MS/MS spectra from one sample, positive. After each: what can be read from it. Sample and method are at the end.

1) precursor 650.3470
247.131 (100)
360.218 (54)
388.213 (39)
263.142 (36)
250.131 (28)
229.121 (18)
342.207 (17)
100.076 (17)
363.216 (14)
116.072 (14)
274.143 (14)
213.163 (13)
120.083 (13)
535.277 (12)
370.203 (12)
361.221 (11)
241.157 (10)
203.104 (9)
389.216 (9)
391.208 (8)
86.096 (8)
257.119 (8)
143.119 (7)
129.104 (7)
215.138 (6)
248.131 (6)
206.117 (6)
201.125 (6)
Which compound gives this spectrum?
Likely formula C31H47N5O10 ([M+H]+, ion C31H48N5O10+). Estimated probability 0.80. RT 3.7 min.
Annotated peaks: 86.096 = C5H12N+ | 100.076 = C5H10NO+ | 116.072 = C5H10NO2+ | 129.104 = C6H13N2O+ | 143.119 = C7H15N2O+ | 203.104 = C8H15N2O4+ | 206.117 = C12H16NO2+ | 213.163 = C16H21+ | 215.138 = C10H19N2O3+ | 257.119 = C16H17O3+ | 342.207 = C21H28NO3+ | 370.203 = C22H28NO4+ | 535.277 = C26H39N4O8+ loss of C5H9NO2

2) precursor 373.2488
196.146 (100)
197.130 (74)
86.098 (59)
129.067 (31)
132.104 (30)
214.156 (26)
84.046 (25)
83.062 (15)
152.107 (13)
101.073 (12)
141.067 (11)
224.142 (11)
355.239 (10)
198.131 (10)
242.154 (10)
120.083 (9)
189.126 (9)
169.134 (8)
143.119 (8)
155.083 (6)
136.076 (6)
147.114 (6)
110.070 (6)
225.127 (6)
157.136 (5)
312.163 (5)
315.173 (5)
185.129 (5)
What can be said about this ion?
Likely formula C17H32N4O5 ([M+H]+, ion C17H33N4O5+). This scan alone may not settle the call. Estimated probability 0.77. RT 3.2 min.
Annotated peaks: 83.062 = C4H7N2+ | 84.046 = C4H6NO+ | 86.098 = C5H12N+ | 110.070 = C5H8N3+ | 120.083 = C8H10N+ | 129.067 = C5H9N2O2+ | 136.076 = C8H10NO+ | 141.067 = C6H9N2O2+ | 143.119 = C7H15N2O+ | 147.114 = C6H15N2O2+ | 152.107 = C9H14NO+ | 155.083 = C7H11N2O2+ | 169.134 = C9H17N2O+ | 185.129 = C9H17N2O2+ loss of C8H16N2O3 | 197.130 = C10H17N2O2+ loss of C7H16N2O3 | 214.156 = C10H20N3O2+ loss of C7H13NO3 | 242.154 = C16H20NO+ loss of CH13N3O4

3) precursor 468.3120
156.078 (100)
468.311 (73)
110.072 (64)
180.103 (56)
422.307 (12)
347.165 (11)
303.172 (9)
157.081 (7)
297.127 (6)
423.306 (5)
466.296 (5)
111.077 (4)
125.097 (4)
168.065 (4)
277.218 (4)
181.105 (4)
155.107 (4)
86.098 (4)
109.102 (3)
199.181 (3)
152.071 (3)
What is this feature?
Ion formula probably C24H42N3O6+. This scan alone may not settle the call. Estimated probability 0.52. RT 4.2 min.
Annotated peaks: 110.072 = C5H8N3+ | 125.097 = C8H13O+ | 180.103 = C10H14NO2+ | 468.311 = precursor

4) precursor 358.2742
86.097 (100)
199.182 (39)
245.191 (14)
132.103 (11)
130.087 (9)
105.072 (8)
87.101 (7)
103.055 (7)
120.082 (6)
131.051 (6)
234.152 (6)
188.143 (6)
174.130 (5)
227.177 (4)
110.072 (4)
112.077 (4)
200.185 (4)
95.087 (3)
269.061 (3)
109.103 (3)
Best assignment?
Likely formula C18H35N3O4 ([M+H]+, ion C18H36N3O4+). This scan alone may not settle the call. Estimated probability 0.79. RT 3.6 min.
Structure candidates for C18H35N3O4 [M+H]+, most likely first: Leu-leu-leu, CC(C)CC(N)C(=O)NC(CC(C)C)C(=O)NC(CC(C)C)C(=O)O 9% | Leu-Leu-Ile, CCC(C)C(NC(=O)C(CC(C)C)NC(=O)C(N)CC(C)C)C(=O)O 3% | other 88%
Annotated peaks: 86.097 = C5H12N+ | 103.055 = C8H7+ | 110.072 = C5H8N3+ | 120.082 = C8H10N+ | 130.087 = C6H12NO2+ | 131.051 = C9H7O+ | 132.103 = C6H14NO2+ | 188.143 = C13H18N+ loss of C5H18N2O4 | 199.182 = C11H23N2O+ loss of C7H13NO3 | 227.177 = C12H23N2O2+ loss of C6H13NO2 | 245.191 = C17H25O+ loss of CH11N3O3

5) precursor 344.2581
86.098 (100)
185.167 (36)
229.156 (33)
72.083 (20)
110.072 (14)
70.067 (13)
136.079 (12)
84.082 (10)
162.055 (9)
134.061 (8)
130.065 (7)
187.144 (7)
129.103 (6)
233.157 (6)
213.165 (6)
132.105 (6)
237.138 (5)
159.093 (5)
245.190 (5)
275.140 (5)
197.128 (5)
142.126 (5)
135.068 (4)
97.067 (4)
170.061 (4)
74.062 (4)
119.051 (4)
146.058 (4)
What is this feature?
Likely formula C17H33N3O4 ([M+H]+, ion C17H34N3O4+). This scan alone may not settle the call. Estimated probability 0.85. RT 3.3 min.
Structure candidates for C17H33N3O4 [M+H]+, most likely first: Val-Ile-Leu, CCC(C)C(NC(=O)C(N)C(C)C)C(=O)NC(CC(C)C)C(=O)O 4% | Leu-Val-Leu, CC(C)CC(N)C(=O)NC(C(=O)NC(CC(C)C)C(=O)O)C(C)C 3% | Leu-Val-Ile, CCC(C)C(NC(=O)C(NC(=O)C(N)CC(C)C)C(C)C)C(=O)O 3% | other 90%
Annotated peaks: 70.067 = C4H8N+ | 72.083 = C4H10N+ | 74.062 = C3H8NO+ | 84.082 = C5H10N+ | 86.098 = C5H12N+ | 110.072 = C5H8N3+ | 129.103 = C6H13N2O+ | 130.065 = C9H8N+ | 134.061 = C8H8NO+ | 159.093 = C10H11N2+ loss of C7H23NO4 | 162.055 = C9H8NO2+ loss of C8H26N2O2 | 170.061 = C11H8NO+ loss of C6H26N2O3 | 185.167 = C10H21N2O+ loss of C7H13NO3 | 187.144 = C9H19N2O2+ loss of C8H15NO2 | 197.128 = C10H17N2O2+ loss of C7H17NO2 | 213.165 = C16H21+ loss of CH13N3O4

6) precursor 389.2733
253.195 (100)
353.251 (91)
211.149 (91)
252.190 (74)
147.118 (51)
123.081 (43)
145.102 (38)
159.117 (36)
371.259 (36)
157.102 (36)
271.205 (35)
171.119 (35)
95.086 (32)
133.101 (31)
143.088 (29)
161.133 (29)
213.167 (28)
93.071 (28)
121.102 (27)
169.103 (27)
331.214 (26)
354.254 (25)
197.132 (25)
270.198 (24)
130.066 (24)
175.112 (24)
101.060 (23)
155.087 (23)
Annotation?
Likely formula C24H40O6 ([M+H-2H2O]+, ion C24H37O4+). Likely class: Steroids and steroid derivatives. Estimated probability 0.80. RT 4.1 min.
Structure candidates for C24H40O6 [M+H-2H2O]+, most likely first: CC(CCC(=O)O)C1C(O)CC2C3C(O)C(O)C4CC(O)CCC4(C)C3CCC21C (in silico) 19% | other 81%
Annotated peaks: 93.071 = C7H9+ | 95.086 = C7H11+ | 101.060 = C5H9O2+ | 121.102 = C9H13+ | 123.081 = C8H11O+ | 133.101 = C10H13+ | 145.102 = C11H13+ | 147.118 = C11H15+ | 155.087 = C12H11+ | 157.102 = C12H13+ | 159.117 = C12H15+ | 161.133 = C12H17+ | 169.103 = C13H13+ | 171.119 = C13H15+ | 175.112 = C12H15O+ | 197.132 = C15H17+ loss of C9H20O4 | 211.149 = C16H19+ loss of C8H18O4 | 253.195 = C19H25+ loss of C5H12O4 | 271.205 = C19H27O+ loss of C5H10O3 | 353.251 = C24H33O2+ loss of 2 H2O | 371.259 = C24H35O3+ loss of H2O

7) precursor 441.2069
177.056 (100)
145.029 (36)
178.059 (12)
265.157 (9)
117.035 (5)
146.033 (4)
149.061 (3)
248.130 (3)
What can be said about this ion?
Likely formula C24H28N2O6 ([M+H]+, ion C24H29N2O6+). This scan alone may not settle the call. Estimated probability 0.78. RT 4.2 min.
Structure candidates for C24H28N2O6 [M+H]+, most likely first: Diferuloyl putrescine, COc1cc(C=CC(=O)NCCCCNC(=O)C=Cc2ccc(O)c(OC)c2)ccc1O 34% | other 66%
Annotated peaks: 117.035 = C8H5O+ | 145.029 = C9H5O2+ | 177.056 = C10H9O3+

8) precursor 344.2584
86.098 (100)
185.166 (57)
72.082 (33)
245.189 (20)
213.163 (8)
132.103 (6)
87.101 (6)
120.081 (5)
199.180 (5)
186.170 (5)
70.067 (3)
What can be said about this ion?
Likely formula C17H33N3O4 ([M+H]+, ion C17H34N3O4+). This scan alone may not settle the call. Estimated probability 0.75. RT 3.4 min.
Annotated peaks: 72.082 = C4H10N+ | 86.098 = C5H12N+ | 120.081 = C8H10N+ | 132.103 = C6H14NO2+ | 185.166 = C10H21N2O+ loss of C7H13NO3 | 199.180 = C11H23N2O+ loss of C6H11NO3

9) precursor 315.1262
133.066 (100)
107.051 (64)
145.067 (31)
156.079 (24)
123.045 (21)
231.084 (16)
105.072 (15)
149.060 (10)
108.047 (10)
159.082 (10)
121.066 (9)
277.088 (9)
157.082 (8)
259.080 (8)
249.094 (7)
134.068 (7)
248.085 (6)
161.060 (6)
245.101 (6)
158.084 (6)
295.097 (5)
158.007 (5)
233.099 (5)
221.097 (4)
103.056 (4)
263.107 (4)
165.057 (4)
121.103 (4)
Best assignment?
Likely formula C18H18O5 ([M+H]+, ion C18H19O5+). Estimated probability 0.81. RT 4.0 min.
Structure candidates for C18H18O5 [M+H]+, most likely first: 5-Hydroxyenterolactone, O=C1OCC(Cc2cccc(O)c2)C1Cc1cc(O)cc(O)c1 5% | 6-Hydroxyenterolactone, O=C1OCC(Cc2cccc(O)c2)C1Cc1cc(O)ccc1O 5% | 4'-Hydroxyenterolactone, O=C1OCC(Cc2ccc(O)c(O)c2)C1Cc1cccc(O)c1 5% | 4-Hydroxyenterolactone, O=C1OCC(Cc2cccc(O)c2)C1Cc1ccc(O)c(O)c1 5% | 7-Hydroxyenterolactone, O=C1OCC(Cc2cccc(O)c2)C1C(O)c1cccc(O)c1 3% | other 77%
Annotated peaks: 103.056 = C8H7+ | 105.072 = C8H9+ | 107.051 = C7H7O+ | 121.066 = C8H9O+ loss of C10H10O4 | 123.045 = C7H7O2+ loss of C11H12O3 | 133.066 = C9H9O+ loss of C9H10O4 | 145.067 = C10H9O+ loss of C8H10O4 | 149.060 = C9H9O2+ loss of C9H10O3 | 159.082 = C11H11O+ loss of C7H8O4 | 161.060 = C10H9O2+ loss of C8H10O3 | 221.097 = C16H13O+ loss of C2H6O4 | 233.099 = C17H13O+ loss of CH6O4 | 249.094 = C17H13O2+ loss of CH6O3

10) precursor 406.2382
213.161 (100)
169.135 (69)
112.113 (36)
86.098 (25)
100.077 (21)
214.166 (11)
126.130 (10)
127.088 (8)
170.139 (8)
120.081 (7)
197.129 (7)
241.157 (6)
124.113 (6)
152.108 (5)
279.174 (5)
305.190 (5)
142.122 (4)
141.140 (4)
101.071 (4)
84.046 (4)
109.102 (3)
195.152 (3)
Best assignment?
Likely formula C21H31N3O5 ([M+H]+, ion C21H32N3O5+). This scan alone may not settle the call. Estimated probability 0.76. RT 4.0 min.
Annotated peaks: 86.098 = C5H12N+ | 100.077 = C5H10NO+ | 112.113 = C7H14N+ | 120.081 = C8H10N+ | 124.113 = C8H14N+ | 127.088 = C6H11N2O+ | 141.140 = C8H17N2+ | 142.122 = C8H16NO+ | 152.108 = C9H14NO+ | 169.135 = C9H17N2O+ | 197.129 = C10H17N2O2+ | 213.161 = C11H21N2O2+ loss of C10H11NO3 | 279.174 = C20H23O+ loss of CH9N3O4

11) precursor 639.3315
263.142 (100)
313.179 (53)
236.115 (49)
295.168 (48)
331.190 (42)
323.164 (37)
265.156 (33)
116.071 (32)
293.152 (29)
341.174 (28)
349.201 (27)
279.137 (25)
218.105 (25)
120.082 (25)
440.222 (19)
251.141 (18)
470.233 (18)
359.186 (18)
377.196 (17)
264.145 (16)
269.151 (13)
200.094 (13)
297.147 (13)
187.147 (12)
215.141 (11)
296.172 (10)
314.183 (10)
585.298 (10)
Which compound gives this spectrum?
Likely formula C30H46N4O11 ([M+H]+, ion C30H47N4O11+). This scan alone may not settle the call. Estimated probability 0.72. RT 3.5 min.
Structure candidates for C30H46N4O11 [M+H]+, most likely first: CC(C)CC(NC(=O)C(NCC(=O)C(O)C(O)C(O)CO)C(C)O)C(=O)NC(Cc1ccccc1)C(=O)N1CCCC1C(=O)O (in silico) 7% | CCC(C)C(NC(=O)C(NCC(=O)C(O)C(O)C(O)CO)C(C)O)C(=O)NC(Cc1ccccc1)C(=O)N1CCCC1C(=O)O (in silico) 6% | other 87%
Annotated peaks: 116.071 = C5H10NO2+ | 120.082 = C8H10N+ | 236.115 = C9H18NO6+ | 440.222 = C17H34N3O10+ loss of C13H13NO | 470.233 = C18H36N3O11+ loss of C12H11N

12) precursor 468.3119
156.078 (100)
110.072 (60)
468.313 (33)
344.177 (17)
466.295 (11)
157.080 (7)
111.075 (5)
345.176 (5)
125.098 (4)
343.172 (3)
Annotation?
Ion formula probably C24H42N3O6+. Estimated probability 0.64. RT 4.0 min.
Annotated peaks: 110.072 = C5H8N3+ | 468.313 = precursor

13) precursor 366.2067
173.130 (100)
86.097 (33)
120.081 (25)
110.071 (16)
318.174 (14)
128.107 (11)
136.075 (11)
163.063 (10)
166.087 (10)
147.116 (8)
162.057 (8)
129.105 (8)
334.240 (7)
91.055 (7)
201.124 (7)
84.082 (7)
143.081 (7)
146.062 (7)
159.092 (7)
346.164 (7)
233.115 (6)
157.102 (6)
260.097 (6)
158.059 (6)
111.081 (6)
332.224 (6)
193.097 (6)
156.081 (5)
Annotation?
Ion formula probably C18H28N3O5+. Estimated probability 0.58. RT 3.5 min.
Structure candidates for C18H27N3O5 [M+H]+, most likely first: Ser-Leu-Phe, CC(C)CC(NC(=O)C(N)CO)C(=O)NC(Cc1ccccc1)C(=O)O 23% | Leu-Ser-Phe, CC(C)CC(N)C(=O)NC(CO)C(=O)NC(Cc1ccccc1)C(=O)O 13% | CC(C)CC(NC(=O)C(O)CN)C(=O)NC(Cc1ccccc1)C(=O)O 7% | Ser-Ile-Phe, CCC(C)C(NC(=O)C(N)CO)C(=O)NC(Cc1ccccc1)C(=O)O 5% | other 52%
Annotated peaks: 84.082 = C5H10N+ | 86.097 = C5H12N+ | 91.055 = C7H7+ | 110.071 = C5H8N3+ | 111.081 = C7H11O+ | 120.081 = C8H10N+ | 128.107 = C7H14NO+ | 136.075 = C8H10NO+ | 143.081 = C6H11N2O2+ | 146.062 = C9H8NO+ | 147.116 = C11H15+ | 156.081 = C11H10N+ | 157.102 = C12H13+ | 158.059 = C10H8NO+ | 159.092 = C10H11N2+ | 162.057 = C9H8NO2+ | 166.087 = C9H12NO2+ | 173.130 = C8H17N2O2+ loss of C10H11NO3 | 193.097 = C10H13N2O2+ loss of C8H15NO3 | 201.124 = C9H17N2O3+ loss of C9H11NO2

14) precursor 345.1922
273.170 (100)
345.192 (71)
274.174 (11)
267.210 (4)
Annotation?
Ion formula probably C15H30NaO7+. This scan alone may not settle the call. Estimated probability 0.72. RT 3.9 min.
Structure candidates for C15H30O7 [M+Na]+, most likely first: CCCCOCCOCCOCCOCCOCCC(=O)O 26% | other 74%

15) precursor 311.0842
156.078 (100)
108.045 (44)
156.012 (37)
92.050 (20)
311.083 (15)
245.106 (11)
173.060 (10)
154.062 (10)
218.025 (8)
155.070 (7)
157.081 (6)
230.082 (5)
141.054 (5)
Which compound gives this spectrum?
Tentatively Sulfadimethoxine, COc1cc(NS(=O)(=O)c2ccc(N)cc2)nc(OC)n1 (C12H14N4O4S, [M+H]+). This scan alone may not settle the call. Estimated probability 0.68. RT 4.0 min.
Structure candidates for C12H14N4O4S [M+H]+, most likely first: Sulfadimethoxine, COc1cc(NS(=O)(=O)c2ccc(N)cc2)nc(OC)n1 68% | sulphamoprine, COc1cc(OC)nc(NS(=O)(=O)c2ccc(N)cc2)n1 8% | Sulfadoxine, COc1ncnc(NS(=O)(=O)c2ccc(N)cc2)c1OC 4% | other 20%
Annotated peaks: 92.050 = C6H6N+ | 108.045 = C6H6NO+ | 141.054 = C7H9O3+ loss of C5H6N4OS | 154.062 = C6H8N3O2+ loss of C6H7NO2S | 155.070 = C8H11O3+ loss of C4H4N4OS | 156.012 = C6H6NO2S+ loss of C6H9N3O2 | 156.078 = C6H10N3O2+ loss of C6H5NO2S | 218.025 = C6H8N3O4S+ loss of C6H7N | 245.106 = C12H13N4O2+ loss of H2O2S | 311.083 = precursor

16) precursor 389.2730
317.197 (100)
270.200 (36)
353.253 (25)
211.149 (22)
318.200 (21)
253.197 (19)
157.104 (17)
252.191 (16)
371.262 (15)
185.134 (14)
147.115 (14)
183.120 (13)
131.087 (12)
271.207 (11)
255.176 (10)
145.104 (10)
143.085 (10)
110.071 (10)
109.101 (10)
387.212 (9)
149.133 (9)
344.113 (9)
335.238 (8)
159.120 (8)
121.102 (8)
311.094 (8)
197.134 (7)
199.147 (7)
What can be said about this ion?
The ion is C24H37O4+. RT 4.0 min.

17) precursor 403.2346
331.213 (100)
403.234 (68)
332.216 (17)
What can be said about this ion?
Likely formula C18H36O8 ([M+Na]+, ion C18H36NaO8+). Estimated probability 0.85. RT 4.3 min.
Structure candidates for C18H36O8 [M+Na]+, most likely first: CC(O)COC(C)COC(C)COC(C)COC(C)COCCC(=O)O 30% | CCC(C)COCCOCCOCCOCCOCCOCCC(=O)O 12% | CC(O)COC(C)COC(C)COC(C)COC(C)COC(C)C(=O)O (in silico) 3% | other 55%

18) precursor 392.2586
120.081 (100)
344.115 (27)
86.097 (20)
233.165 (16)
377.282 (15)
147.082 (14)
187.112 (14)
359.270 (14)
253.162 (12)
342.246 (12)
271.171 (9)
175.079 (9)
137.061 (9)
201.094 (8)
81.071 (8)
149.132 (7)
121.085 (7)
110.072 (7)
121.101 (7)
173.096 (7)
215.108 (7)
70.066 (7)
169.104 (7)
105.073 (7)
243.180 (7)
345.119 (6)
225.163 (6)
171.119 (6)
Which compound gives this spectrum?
Ion formula probably C21H34N3O4+. This scan alone may not settle the call. Estimated probability 0.84. RT 3.9 min.
Structure candidates for C21H33N3O4 [M+H]+, most likely first: Phe-Ile-Leu, CCC(C)C(NC(=O)C(N)Cc1ccccc1)C(=O)NC(CC(C)C)C(=O)O 11% | Phe-Ile-Ile, CCC(C)C(NC(=O)C(NC(=O)C(N)Cc1ccccc1)C(C)CC)C(=O)O 9% | Leu-Phe-Leu, CC(C)CC(N)C(=O)NC(Cc1ccccc1)C(=O)NC(CC(C)C)C(=O)O 5% | Phe-Leu-Leu, CC(C)CC(NC(=O)C(CC(C)C)NC(=O)C(N)Cc1ccccc1)C(=O)O 5% | Phe-Leu-Ile, CCC(C)C(NC(=O)C(CC(C)C)NC(=O)C(N)Cc1ccccc1)C(=O)O 3% | other 67%
Annotated peaks: 70.066 = C4H8N+ | 81.071 = C6H9+ | 86.097 = C5H12N+ | 110.072 = C5H8N3+ | 120.081 = C8H10N+ | 121.101 = C9H13+ | 137.061 = C8H9O2+ | 147.082 = C10H11O+ | 149.132 = C11H17+ | 171.119 = C13H15+ | 173.096 = C12H13O+ | 187.112 = C13H15O+ | 215.108 = C14H15O2+ loss of C7H19N3O2 | 225.163 = C17H21+ loss of C4H13N3O4 | 233.165 = C14H21N2O+ loss of C7H13NO3 | 253.162 = C18H21O+ loss of C3H13N3O3 | 271.171 = C18H23O2+ loss of C3H11N3O2

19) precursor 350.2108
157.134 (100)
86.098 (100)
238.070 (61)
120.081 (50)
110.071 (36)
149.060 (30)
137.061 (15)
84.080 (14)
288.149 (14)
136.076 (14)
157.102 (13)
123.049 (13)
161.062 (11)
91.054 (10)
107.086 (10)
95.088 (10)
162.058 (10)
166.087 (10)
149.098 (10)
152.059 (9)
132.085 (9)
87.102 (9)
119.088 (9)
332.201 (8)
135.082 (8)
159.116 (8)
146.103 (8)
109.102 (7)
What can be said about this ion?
Ion formula probably C18H28N3O4+. This scan alone may not settle the call. Estimated probability 0.69. RT 3.4 min.
Structure candidates for C18H27N3O4 [M+H]+, most likely first: Leu-Ala-Phe, CC(C)CC(N)C(=O)NC(C)C(=O)NC(Cc1ccccc1)C(=O)O 15% | Ala-Leu-Phe, CC(C)CC(NC(=O)C(C)N)C(=O)NC(Cc1ccccc1)C(=O)O 5% | Ile-Ala-Phe, CCC(C)C(N)C(=O)NC(C)C(=O)NC(Cc1ccccc1)C(=O)O 5% | Ala-Ile-Phe, CCC(C)C(NC(=O)C(C)N)C(=O)NC(Cc1ccccc1)C(=O)O 4% | other 71%
Annotated peaks: 84.080 = C5H10N+ | 86.098 = C5H12N+ | 91.054 = C7H7+ | 107.086 = C8H11+ | 109.102 = C8H13+ | 110.071 = C5H8N3+ | 120.081 = C8H10N+ | 135.082 = C9H11O+ | 136.076 = C8H10NO+ | 137.061 = C8H9O2+ | 149.060 = C9H9O2+ | 157.102 = C12H13+ loss of C6H15N3O4 | 157.134 = C8H17N2O+ loss of C10H11NO3 | 159.116 = C12H15+ loss of C6H13N3O4 | 166.087 = C9H12NO2+ loss of C9H16N2O2 | 332.201 = C18H26N3O3+ loss of H2O

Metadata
Source: Mus musculus
Acquired on: maXis
Preparation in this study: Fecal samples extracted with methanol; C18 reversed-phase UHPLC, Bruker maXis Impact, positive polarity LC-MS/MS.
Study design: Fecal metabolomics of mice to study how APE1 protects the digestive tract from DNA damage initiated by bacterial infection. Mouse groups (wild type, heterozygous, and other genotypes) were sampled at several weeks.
Sample: extract: methanol; material: feces; method: C18 RP-UHPLC, positive mode, maXis Impact
Title: SEED Mouse Fecal
